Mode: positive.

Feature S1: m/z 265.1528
> 25 %: m/z 120.082 [C8H10N+]
5–25 %: m/z 103.040 [C4H7O3+]; 103.054 [C8H7+]; 116.051 [C8H6N+]; 120.034; 121.083; 129.111; 136.071; 164.078; 172.957; 191.117 [C11H15N2O+]; 203.037; 231.034; 245.997; 247.119
Interpretation: Likely formula C14H20N2O3 ([M+H]+, ion C14H21N2O3+). Class: Carboxylic acids and derivatives. Estimated probability 0.89. Elutes at 140 s.

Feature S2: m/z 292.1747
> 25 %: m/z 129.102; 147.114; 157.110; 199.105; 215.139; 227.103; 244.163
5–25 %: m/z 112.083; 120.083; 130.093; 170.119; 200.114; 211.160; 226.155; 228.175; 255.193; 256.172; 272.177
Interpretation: Fragments with one fitting formula: 170.119 C9H16NO2+. Elutes at 178 s.

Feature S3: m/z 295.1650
> 25 %: m/z 136.076 [C8H10NO+]
5–25 %: m/z 119.049 [C8H7O+]; 120.051; 121.103 [C9H13+]; 137.080
≤ 5 %: m/z 95.089; 107.091; 118.066 [C8H8N+]; 119.030; 132.107; 135.119; 139.088; 192.998; 212.125; 247.248; 248.072; 260.119; 287.178
Interpretation: Tentatively H-Tyr-Ile-OH, CCC(C)C(NC(=O)C(N)Cc1ccc(O)cc1)C(=O)O or a related isomer (C15H22N2O4, [M+H]+). Class: Carboxylic acids and derivatives. Estimated probability 0.58. Elutes at 153 s.

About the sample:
Source given for the study: animalia
Acquired on: maXis
Preparation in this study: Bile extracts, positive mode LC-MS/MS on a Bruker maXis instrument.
Method: positive mode LC-MS/MS, maXis
Material: bile
Title: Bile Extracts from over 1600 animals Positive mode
